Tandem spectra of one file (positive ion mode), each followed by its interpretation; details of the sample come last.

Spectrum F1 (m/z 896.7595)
551.5349:100[C36H71O3+]  879.7633:83[C57H101NO5+•]  623.5020:37[C41H67O4+]  575.5240:28[C37H69NO3+•]  599.5033:22  577.5063:13  311.2469:8  184.0015:8  601.4970:7  878.7495:7  549.5515:6  597.4442:5  313.2159:5  861.6991:4  293.1740:4  625.6471:4
Identity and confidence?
Best ion formula, uncertain: C57H102NO6+. Likely class: Glycerolipids. Estimated probability 0.74. Retention 74.0 min.

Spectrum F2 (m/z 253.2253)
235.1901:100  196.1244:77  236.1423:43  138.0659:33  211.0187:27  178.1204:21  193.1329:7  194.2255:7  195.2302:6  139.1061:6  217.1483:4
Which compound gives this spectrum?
Ion formula C15H29N2O+; adduct and structure open. This scan alone may not settle the call. Some main peaks are unassigned, so the spectrum may be mixed. Retention 73.7 min.

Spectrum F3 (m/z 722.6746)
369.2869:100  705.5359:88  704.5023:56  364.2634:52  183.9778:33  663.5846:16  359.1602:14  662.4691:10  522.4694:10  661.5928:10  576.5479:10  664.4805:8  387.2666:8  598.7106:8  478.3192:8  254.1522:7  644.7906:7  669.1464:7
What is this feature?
Best ion formula, uncertain: C49H88NO2+. This scan alone may not settle the call. Some main peaks are unassigned, so the spectrum may be mixed. Retention 73.5 min.

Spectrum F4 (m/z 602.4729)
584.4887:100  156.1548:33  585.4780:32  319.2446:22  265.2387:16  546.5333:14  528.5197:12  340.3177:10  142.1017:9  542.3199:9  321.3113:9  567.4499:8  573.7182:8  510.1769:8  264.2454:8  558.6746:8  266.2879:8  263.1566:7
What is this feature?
Best ion formula, uncertain: C37H64NO5+. Retention 73.6 min.

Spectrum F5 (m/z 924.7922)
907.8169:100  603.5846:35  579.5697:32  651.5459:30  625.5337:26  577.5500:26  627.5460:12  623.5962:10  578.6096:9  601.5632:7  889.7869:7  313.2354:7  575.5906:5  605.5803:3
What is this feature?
Ion formula C57H107NNaO6+; adduct and structure open. This ion alone may not settle the call. Retention 73.5 min.

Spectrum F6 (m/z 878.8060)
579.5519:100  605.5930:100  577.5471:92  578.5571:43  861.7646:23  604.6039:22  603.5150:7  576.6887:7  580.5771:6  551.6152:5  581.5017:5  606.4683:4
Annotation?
Ion formula C55H108NO6+; adduct and structure open. This scan alone may not settle the call. Retention 73.8 min.

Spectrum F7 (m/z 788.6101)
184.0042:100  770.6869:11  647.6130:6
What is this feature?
Best ion formula, uncertain: C44H87NO8P+. Retention 74.2 min.

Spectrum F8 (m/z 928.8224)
911.8018:100[C59H107O6+ loss of NH3]  629.5792:42  627.5580:27  607.5526:21  655.5750:20  605.5352:17[C38H71NO4+•]  603.5391:11  601.5579:10  631.6314:10  606.5714:9  893.8240:8  579.6118:7  928.8145:6  628.5297:6  910.7549:5  577.5400:4  912.6224:4
Identity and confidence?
Best ion formula, uncertain: C59H110NO6+. Likely class: Glycerolipids. Estimated probability 0.74. Retention 73.7 min.

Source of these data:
Sample origin: Mus musculus
Sample: strain: C57BL/6J; method: LC-MS/MS lipidomics, HSS T3 column, Velos Orbitrap, positive mode; material: lung
Data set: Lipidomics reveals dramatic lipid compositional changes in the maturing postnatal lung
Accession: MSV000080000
